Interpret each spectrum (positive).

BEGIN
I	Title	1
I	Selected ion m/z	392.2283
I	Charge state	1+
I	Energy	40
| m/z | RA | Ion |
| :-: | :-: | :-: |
| 69.034 | 11 | C4H5O+ |
| 78.949 | 3 |  |
| 113.060 | 100 | C6H9O2+ |
| 149.023 | 5 |  |
| 301.782 | 8 |  |
END
[M+NH4]+ of C18H30O8; a weak lead is C=C(C)C(=O)OCCOCCOCCOCCOCCOC(=O)C(=C)C or something close to it. (p = 0.52). Retention time: 14.1 min.
Candidates for C18H30O8 [M+NH4]+, with the chance of each: C=C(C)C(=O)OCCOCCOCCOCCOCCOC(=O)C(=C)C, p=37% | not listed, p=63%

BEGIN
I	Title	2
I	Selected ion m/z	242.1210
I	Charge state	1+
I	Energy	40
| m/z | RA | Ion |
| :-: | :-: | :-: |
| 93.058 | 8 | C6H7N+• |
| 106.066 | 60 | C7H8N+ |
| 121.103 | 3 | C9H13+ |
| 186.059 | 4 | C8H12NO2S+ (C4H8 lost) |
| 242.121 | 100 | precursor |
END
C12H20NO2S+; most likely C12H19NO2S as [M+H]+. No structure assigned. (p = 0.78). Retention time: 14.2 min.

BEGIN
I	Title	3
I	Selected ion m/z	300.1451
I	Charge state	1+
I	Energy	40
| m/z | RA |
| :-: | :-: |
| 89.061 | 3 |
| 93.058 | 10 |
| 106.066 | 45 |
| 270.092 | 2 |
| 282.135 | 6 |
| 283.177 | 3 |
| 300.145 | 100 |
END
Candidate ion formulas, none certain: C14H22NO6+ (score 0.72, explains 81%). Top candidate: [M+H]+ of C14H21NO6. Under C14H22NO6+: fragments: 282.135 C14H20NO5+, 106.066 C7H8N+, 89.061 C4H9O2+. Precursor loses H2O to 282.135. Retention time: 14.2 min.

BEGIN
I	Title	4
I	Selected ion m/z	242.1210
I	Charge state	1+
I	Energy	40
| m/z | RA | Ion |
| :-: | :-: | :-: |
| 106.066 | 67 | C7H8N+ |
| 196.079 | 6 |  |
| 214.090 | 4 |  |
| 242.121 | 100 | precursor |
END
C12H20NO2S+; most likely C12H19NO2S as [M+H]+. No structure assigned. This scan alone may not settle the call. (p = 0.73). Retention time: 14.2 min.

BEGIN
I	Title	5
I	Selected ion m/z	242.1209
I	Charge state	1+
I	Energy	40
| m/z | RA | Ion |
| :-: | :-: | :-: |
| 93.058 | 5 |  |
| 106.066 | 60 | C7H8N+ |
| 168.047 | 5 |  |
| 196.081 | 4 |  |
| 202.973 | 4 |  |
| 242.121 | 100 | precursor |
END
C12H20NO2S+; most likely C12H19NO2S as [M+H]+. No structure assigned. This scan alone may not settle the call. (p = 0.73). Retention time: 14.3 min.

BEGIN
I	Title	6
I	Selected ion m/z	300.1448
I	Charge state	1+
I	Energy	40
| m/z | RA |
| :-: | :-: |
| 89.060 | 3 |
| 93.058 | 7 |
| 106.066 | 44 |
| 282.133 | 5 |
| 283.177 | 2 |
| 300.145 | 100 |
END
Candidate ion formulas, none certain: C14H22NO6+ (score 0.77, explains 75%). Top candidate: [M+H]+ of C14H21NO6. Under C14H22NO6+: main product ions: 106.066 C7H8N+, 89.060 C4H9O2+. Retention time: 14.3 min.

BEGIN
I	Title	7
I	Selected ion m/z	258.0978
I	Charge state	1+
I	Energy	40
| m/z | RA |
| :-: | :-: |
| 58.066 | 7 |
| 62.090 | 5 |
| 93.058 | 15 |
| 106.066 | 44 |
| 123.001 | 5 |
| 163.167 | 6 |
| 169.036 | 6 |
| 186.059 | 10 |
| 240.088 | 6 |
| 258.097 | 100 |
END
Candidate ion formulas, none certain: C11H16NO6+ (score 0.61, explains 44%). Top candidate: [M+H]+ of C11H15NO6. Under C11H16NO6+: main product ions: 240.088 C11H14NO5+, 106.066 C7H8N+, 58.066 C3H8N+. Precursor loses H2O to 240.088. Retention time: 14.3 min.

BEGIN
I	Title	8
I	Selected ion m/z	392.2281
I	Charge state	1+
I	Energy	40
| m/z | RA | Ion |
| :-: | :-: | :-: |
| 69.034 | 11 | C4H5O+ |
| 113.060 | 100 | C6H9O2+ |
| 149.024 | 5 | C8H5O3+ |
| 301.792 | 8 |  |
| 372.925 | 4 |  |
END
[M+NH4]+ of C18H30O8; a weak lead is C=C(C)C(=O)OCCOCCOCCOCCOCCOC(=O)C(=C)C or something close to it. (p = 0.52). Retention time: 14.3 min.
Candidates for C18H30O8 [M+NH4]+, with the chance of each: C=C(C)C(=O)OCCOCCOCCOCCOCCOC(=O)C(=C)C, p=37% | not listed, p=63%

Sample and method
Sample origin: Homo sapiens; Rickettsia parkeri
Mass spectrometer: Thermo Q Exactive HF hybrid Orbitrap
Strain: A549
Time: 4 days
Material: A549 cells
Treatment: Rickettsia parkeri infection
Project: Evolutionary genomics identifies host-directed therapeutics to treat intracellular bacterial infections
